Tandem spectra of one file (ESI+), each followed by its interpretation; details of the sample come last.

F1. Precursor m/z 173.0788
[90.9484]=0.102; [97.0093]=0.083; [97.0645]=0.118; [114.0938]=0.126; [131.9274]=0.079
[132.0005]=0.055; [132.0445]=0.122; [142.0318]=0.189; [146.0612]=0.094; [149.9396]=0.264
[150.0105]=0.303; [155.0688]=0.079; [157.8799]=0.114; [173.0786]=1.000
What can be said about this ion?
Mass differences fit H2O to 155.0688. By mass alone: 97.0645 C6H9O+. Elutes at 3.5 min.

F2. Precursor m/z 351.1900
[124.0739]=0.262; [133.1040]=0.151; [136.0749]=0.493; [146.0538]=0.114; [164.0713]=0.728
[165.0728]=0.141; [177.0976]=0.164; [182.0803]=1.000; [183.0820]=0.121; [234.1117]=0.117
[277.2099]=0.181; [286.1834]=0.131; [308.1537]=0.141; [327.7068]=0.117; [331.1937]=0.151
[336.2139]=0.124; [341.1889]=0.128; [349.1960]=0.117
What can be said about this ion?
Best ion formula, uncertain: C18H27N2O5+. This scan alone may not settle the call. Elutes at 3.5 min.

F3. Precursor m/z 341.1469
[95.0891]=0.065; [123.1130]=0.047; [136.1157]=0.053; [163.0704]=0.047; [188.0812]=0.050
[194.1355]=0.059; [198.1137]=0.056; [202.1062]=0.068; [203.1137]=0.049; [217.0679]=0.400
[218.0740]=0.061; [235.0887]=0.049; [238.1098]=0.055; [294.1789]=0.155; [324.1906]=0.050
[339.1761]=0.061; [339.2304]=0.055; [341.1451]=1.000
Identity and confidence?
Ion formula C17H22N2NaO4+; adduct and structure open. Another ion of the same compound would help confirm this. Elutes at 3.5 min.

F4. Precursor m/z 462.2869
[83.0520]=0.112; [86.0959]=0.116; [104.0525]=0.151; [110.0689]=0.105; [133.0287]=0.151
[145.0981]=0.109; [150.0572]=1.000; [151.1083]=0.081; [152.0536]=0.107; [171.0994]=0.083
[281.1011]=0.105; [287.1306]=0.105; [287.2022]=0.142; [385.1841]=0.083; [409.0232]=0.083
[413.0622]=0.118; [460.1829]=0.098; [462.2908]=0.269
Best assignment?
By mass alone: 86.0959 C5H12N+. Elutes at 3.6 min.

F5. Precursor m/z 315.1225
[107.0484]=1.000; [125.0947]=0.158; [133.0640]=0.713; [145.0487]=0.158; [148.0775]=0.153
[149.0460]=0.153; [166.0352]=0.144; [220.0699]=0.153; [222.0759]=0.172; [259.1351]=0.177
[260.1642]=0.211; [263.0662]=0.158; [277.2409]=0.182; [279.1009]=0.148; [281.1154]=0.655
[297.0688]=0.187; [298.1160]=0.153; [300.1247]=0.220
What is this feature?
Mass differences fit 2 H2O to 279.1009. By mass alone: 107.0484 C7H7O+. Elutes at 3.6 min.

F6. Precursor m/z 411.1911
[140.0427]=0.054; [145.0276]=0.385 = C9H5O2+; [146.0278]=0.091; [147.0445]=0.409; [171.1168]=0.054 = C13H15+
[177.0536]=1.000 = C10H9O3+; [203.0473]=0.054; [234.8567]=0.057; [235.1429]=0.236 = C13H19N2O2+; [239.1778]=0.060 = C18H23+
[282.0816]=0.056; [287.1868]=0.056; [298.2313]=0.076; [333.1667]=0.056; [357.2566]=0.065
[409.2240]=0.087; [409.2842]=0.098; [411.1884]=0.560 = C23H27N2O5+ precursor
Which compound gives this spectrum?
C23H27N2O5+; most likely C23H26N2O5 as [M+H]+. No structure assigned. Estimated probability 0.83. Elutes at 3.6 min.
Possible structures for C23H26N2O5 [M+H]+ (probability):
  COc1cc(C=CC(=O)NCCCCNC(=O)C=Cc2ccc(O)cc2)ccc1O 38%
  Coumaroyl feruloylputrescine, COc1cc(C=CC(=O)N(CCCCN)C(=O)C=Cc2ccc(O)cc2)ccc1O 4%
  other 58%

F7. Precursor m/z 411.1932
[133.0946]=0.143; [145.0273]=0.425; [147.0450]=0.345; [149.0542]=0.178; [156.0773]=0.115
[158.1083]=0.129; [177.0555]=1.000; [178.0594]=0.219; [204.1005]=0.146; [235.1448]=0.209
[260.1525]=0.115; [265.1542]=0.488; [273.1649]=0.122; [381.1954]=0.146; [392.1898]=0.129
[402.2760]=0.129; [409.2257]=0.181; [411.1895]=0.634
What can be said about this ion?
Unknown. Elutes at 3.7 min.

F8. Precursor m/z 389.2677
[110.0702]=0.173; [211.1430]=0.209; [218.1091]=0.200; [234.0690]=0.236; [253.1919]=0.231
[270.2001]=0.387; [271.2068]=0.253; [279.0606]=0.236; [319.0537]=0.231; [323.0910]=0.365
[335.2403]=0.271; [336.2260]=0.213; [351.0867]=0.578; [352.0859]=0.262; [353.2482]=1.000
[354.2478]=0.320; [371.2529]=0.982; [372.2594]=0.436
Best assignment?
Best ion formula, uncertain: C24H37O4+. Much of the strong signal is not assigned to this ion. Elutes at 3.7 min.

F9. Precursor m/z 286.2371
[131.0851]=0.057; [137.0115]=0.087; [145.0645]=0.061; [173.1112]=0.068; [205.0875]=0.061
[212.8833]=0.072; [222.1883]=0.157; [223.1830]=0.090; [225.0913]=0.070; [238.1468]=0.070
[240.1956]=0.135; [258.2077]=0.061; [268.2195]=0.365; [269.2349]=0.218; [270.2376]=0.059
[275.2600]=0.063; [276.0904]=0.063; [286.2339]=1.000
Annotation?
Mass differences fit C2H6O to 240.1956. Elutes at 3.7 min.

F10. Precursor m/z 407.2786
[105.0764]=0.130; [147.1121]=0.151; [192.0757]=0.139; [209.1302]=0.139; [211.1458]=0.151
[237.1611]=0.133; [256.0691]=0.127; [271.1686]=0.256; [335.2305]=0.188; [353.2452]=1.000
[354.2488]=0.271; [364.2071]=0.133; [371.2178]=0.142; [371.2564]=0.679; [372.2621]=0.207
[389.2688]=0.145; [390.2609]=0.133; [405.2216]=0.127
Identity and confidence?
C24H39O5+; most likely C24H38O5 as [M+H]+. No structure assigned. Much of the strong signal is not assigned to this ion. Elutes at 3.7 min.

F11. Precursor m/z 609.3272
[179.0910]=0.136; [285.1608]=0.148; [299.1386]=0.214 = C17H19N2O3+; [332.1660]=0.163; [343.1683]=0.306 = C24H23O2+
[344.1703]=0.323; [359.1589]=0.712 = C19H23N2O5+; [360.1584]=0.279 = C23H22NO3+; [394.2093]=0.154 = C20H30N2O6+•; [464.2056]=0.134 = C27H30NO6+
[466.2346]=0.873 = C31H32NO3+; [467.2373]=0.819; [468.2510]=0.484 = C31H34NO3+; [591.3210]=1.000; [592.3231]=0.433
[606.3111]=0.217; [607.3057]=0.145; [609.3267]=0.878 = C33H45N4O7+ precursor
What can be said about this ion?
C33H45N4O7+; most likely C33H44N4O7 as [M+H]+. No structure assigned. Class: Tetrapyrroles and derivatives. Estimated probability 0.94. Elutes at 3.7 min.

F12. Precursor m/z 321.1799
[83.0854]=0.067 = C6H11+; [108.0793]=0.123 = C7H10N+; [126.0912]=0.322 = C7H12NO+; [136.0758]=0.131 = C8H10NO+; [147.0416]=0.090
[150.0906]=0.167 = C9H12NO+; [168.1014]=0.525 = C9H14NO2+; [169.1043]=0.054; [178.0834]=0.191; [196.0961]=0.342 = C10H14NO3+
[197.0986]=0.057; [261.1571]=0.042; [275.1772]=0.067; [293.1857]=0.145 = C16H25N2O3+; [294.1879]=0.035
[303.1704]=0.495; [304.1690]=0.088; [321.1797]=1.000 = C17H25N2O4+ precursor
Identity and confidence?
C17H25N2O4+; most likely C17H24N2O4 as [M+H]+. No structure assigned. Estimated probability 0.88. Elutes at 3.8 min.

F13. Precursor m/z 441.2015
[117.0322]=0.063 = C8H5O+; [145.0281]=0.318 = C9H5O2+; [149.0601]=0.053; [177.0545]=1.000 = C10H9O3+; [178.0597]=0.187
[248.1220]=0.065; [265.1543]=0.302 = C14H21N2O3+; [266.1587]=0.079; [279.0628]=0.041; [291.1340]=0.105
[323.2575]=0.048; [378.1449]=0.051; [382.2658]=0.067; [394.2146]=0.048; [401.6939]=0.043
[422.2547]=0.043; [434.2414]=0.041; [441.2013]=0.498 = C24H29N2O6+ precursor
What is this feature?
[M+H]+ of C24H28N2O6; probably Diferuloyl putrescine, COc1cc(C=CC(=O)NCCCCNC(=O)C=Cc2ccc(O)c(OC)c2)ccc1O or a near isomer. Class: Cinnamic acids and derivatives. Estimated probability 0.75. Elutes at 3.8 min.
Possible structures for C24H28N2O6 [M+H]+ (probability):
  Diferuloyl putrescine, COc1cc(C=CC(=O)NCCCCNC(=O)C=Cc2ccc(O)c(OC)c2)ccc1O 43%
  COc1ccc(C=CC(=O)NCCCCNC(=O)C=Cc2ccc(OC)c(O)c2)cc1O 15%
  COc1cc(C=CC(=O)NCCCCNC(=O)C=Cc2cccc(O)c2OC)ccc1O 3%
  other 39%

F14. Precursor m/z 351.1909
[124.0759]=0.157 = C7H10NO+; [125.0758]=0.065; [136.0754]=0.400 = C8H10NO+; [149.0962]=0.050 = C10H13O+; [153.0934]=0.068
[157.1065]=0.075; [164.0705]=1.000 = C9H10NO2+; [182.0809]=0.767 = C9H12NO3+; [183.0835]=0.148; [183.1282]=0.058
[228.0977]=0.062; [277.2286]=0.132; [297.1924]=0.063; [308.2326]=0.050; [310.1153]=0.056
[311.7891]=0.062; [331.2474]=0.070; [333.1385]=0.066
Annotation?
C18H27N2O5+; most likely C18H26N2O5 as [M+H]+. No structure assigned. Estimated probability 0.81. Elutes at 3.8 min.
Possible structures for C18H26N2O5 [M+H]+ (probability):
  CN(C)c1ccc(C(=O)OCC(=O)NC2CCCCC(O)C2)cc1O (in silico) 15%
  other 85%

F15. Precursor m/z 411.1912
[117.0334]=0.042 = C8H5O+; [119.0496]=0.055 = C8H7O+ (*C=Cc1ccc(O)cc1); [145.0275]=0.180 = C9H5O2+; [146.0301]=0.026; [147.0430]=0.330 = C9H7O2+ coumaroyl acylium
[149.0599]=0.040 = C9H9O2+; [177.0543]=1.000 = C10H9O3+ feruloyl acylium; [178.0577]=0.059; [218.1167]=0.037; [235.1434]=0.338 = C13H19N2O2+ (*NCCCCNC(=O)C=Cc1ccc(O)cc1)
[236.1445]=0.032; [248.1276]=0.028; [261.1200]=0.032; [265.1541]=0.283 = C14H21N2O3+; [291.1329]=0.027
[411.1908]=0.856 = C23H27N2O5+ precursor
Identity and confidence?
Likely COc1cc(C=CC(=O)NCCCCNC(=O)C=Cc2ccc(O)cc2)ccc1O (C23H26N2O5, [M+H]+). Estimated probability 0.73. Elutes at 3.8 min.
Possible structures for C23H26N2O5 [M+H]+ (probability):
  COc1cc(C=CC(=O)NCCCCNC(=O)C=Cc2ccc(O)cc2)ccc1O 73%
  Coumaroyl feruloylputrescine, COc1cc(C=CC(=O)N(CCCCN)C(=O)C=Cc2ccc(O)cc2)ccc1O 4%
  other 23%

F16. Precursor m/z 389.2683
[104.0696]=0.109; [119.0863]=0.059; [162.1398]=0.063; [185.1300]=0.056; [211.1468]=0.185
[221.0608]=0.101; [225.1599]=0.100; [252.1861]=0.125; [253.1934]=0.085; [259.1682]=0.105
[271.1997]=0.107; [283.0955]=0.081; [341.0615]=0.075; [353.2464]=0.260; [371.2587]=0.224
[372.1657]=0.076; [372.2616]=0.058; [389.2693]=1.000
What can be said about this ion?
Mass differences fit 2 H2O to 353.2464. Elutes at 3.8 min.

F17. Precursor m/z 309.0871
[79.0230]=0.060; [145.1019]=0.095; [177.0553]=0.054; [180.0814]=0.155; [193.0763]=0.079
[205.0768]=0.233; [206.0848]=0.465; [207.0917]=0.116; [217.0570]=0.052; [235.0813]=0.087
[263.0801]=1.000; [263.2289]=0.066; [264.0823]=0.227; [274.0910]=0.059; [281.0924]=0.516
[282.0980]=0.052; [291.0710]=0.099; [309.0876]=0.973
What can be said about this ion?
Mass differences fit CO to 281.0924, CH2O2 to 263.0801. Elutes at 3.9 min.

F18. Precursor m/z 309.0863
[177.0544]=0.030; [180.0798]=0.054 = C13H10N+; [205.0762]=0.150; [206.0833]=0.202 = C14H10N2+•; [207.0883]=0.146
[217.0752]=0.039; [221.0687]=0.050; [234.0744]=0.043; [235.0869]=0.084; [236.0916]=0.040
[263.0804]=1.000 = C16H11N2O2+; [264.0840]=0.250; [265.0833]=0.034; [281.0910]=0.201 = C16H13N2O3+; [282.0948]=0.083
[291.0746]=0.060 = C17H11N2O3+; [307.2652]=0.038; [309.0851]=0.954 = C17H13N2O4+ precursor
Identity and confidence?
Likely Flazin, O=C(O)c1cc2c([nH]c3ccccc32)c(-c2ccc(CO)o2)n1 (C17H12N2O4, [M+H]+). Estimated probability 0.80. Elutes at 3.9 min.
Possible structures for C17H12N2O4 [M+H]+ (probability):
  Flazin, O=C(O)c1cc2c([nH]c3ccccc32)c(-c2ccc(CO)o2)n1 80%
  other 20%

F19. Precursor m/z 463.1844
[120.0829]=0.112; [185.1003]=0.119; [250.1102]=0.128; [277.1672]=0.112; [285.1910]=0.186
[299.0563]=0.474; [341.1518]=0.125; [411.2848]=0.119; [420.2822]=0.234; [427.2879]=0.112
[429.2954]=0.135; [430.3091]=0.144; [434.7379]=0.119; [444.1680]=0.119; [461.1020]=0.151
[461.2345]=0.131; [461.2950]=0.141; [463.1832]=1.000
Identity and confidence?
Ion formula C24H28N2NaO6+; adduct and structure open. Another ion of the same compound would help confirm this. Elutes at 3.9 min.

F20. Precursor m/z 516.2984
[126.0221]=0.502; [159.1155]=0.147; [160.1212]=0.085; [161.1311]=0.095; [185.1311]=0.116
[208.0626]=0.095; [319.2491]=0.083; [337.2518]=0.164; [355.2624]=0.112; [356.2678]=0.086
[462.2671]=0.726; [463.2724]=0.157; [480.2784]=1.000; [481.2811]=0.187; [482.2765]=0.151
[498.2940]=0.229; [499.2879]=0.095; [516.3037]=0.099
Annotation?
Ion formula C26H46NO7S+; adduct and structure open. Elutes at 3.9 min.

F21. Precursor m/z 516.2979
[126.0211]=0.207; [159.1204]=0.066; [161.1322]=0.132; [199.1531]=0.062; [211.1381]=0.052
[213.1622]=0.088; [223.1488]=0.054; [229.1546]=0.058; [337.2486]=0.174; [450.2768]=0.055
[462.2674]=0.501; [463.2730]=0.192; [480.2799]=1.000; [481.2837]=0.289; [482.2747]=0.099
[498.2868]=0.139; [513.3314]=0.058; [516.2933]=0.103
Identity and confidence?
Ion formula C26H46NO7S+; adduct and structure open. Elutes at 3.9 min.

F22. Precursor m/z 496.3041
[86.0985]=0.072; [159.0882]=0.043; [184.0390]=0.054 = C11H6NO2+; [184.0731]=1.000 = C5H15NO4P+; [185.0777]=0.074
[297.2259]=0.046; [301.1328]=0.059; [339.1566]=0.062; [347.1235]=0.067; [374.1331]=0.049
[414.2952]=0.052 = C19H45NO6P+; [429.3079]=0.063; [443.2385]=0.045; [463.3041]=0.061; [478.2942]=0.194
[493.2148]=0.049; [494.2776]=0.113; [496.3019]=0.384 = C23H47NO8P+ precursor
Annotation?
A weak lead: PC 15:0, C23H46NO8P, [M+H]+. This scan alone may not settle the call. Estimated probability 0.60. Elutes at 3.9 min.

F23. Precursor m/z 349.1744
[122.0604]=0.098 = C7H8NO+; [187.1481]=0.064 = C14H19+; [211.0799]=0.102; [214.1129]=0.085; [215.1175]=0.077 = C13H15N2O+
[225.7568]=0.068; [229.1345]=0.202; [230.1274]=0.100; [243.1176]=0.070; [257.1275]=1.000 = C15H17N2O2+
[258.1304]=0.100; [259.1324]=0.070; [285.1188]=0.209; [301.1410]=0.066; [303.1328]=0.825 = C16H19N2O4+
[304.1343]=0.189; [313.1068]=0.100; [315.6627]=0.072
Annotation?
C18H25N2O5+; most likely C18H24N2O5 as [M+H]+. No structure assigned. This scan alone may not settle the call. Estimated probability 0.76. Elutes at 4.0 min.

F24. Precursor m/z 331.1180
[111.0024]=0.117; [123.0206]=0.110; [170.1169]=0.106; [191.1856]=0.124; [211.0750]=1.000 = C14H11O2+
[212.0786]=0.102; [226.1029]=0.113; [253.0838]=0.827 = C14H11N3O2+•; [254.0918]=0.106 = C14H12N3O2+; [254.2894]=0.106
[257.1265]=0.141; [268.1539]=0.127; [271.0968]=0.417 = C17H11N4+; [275.1954]=0.102; [306.0873]=0.163
[313.1064]=0.170 = C19H13N4O+; [314.0749]=0.113; [329.1539]=0.177
What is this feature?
Best ion formula, uncertain: C19H15N4O2+. Estimated probability 0.57. Elutes at 4.0 min.

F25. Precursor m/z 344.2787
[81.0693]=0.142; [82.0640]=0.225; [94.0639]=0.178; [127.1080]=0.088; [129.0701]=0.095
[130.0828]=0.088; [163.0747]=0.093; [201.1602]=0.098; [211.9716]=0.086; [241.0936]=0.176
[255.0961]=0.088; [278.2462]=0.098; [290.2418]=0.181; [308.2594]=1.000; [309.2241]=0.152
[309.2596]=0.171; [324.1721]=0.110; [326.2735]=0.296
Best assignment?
Best ion formula, uncertain: C19H38NO4+. Elutes at 4.0 min.

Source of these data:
Source: Mus musculus
Acquired on: maXis
Run details: health: autism spectrum disorder model
Title: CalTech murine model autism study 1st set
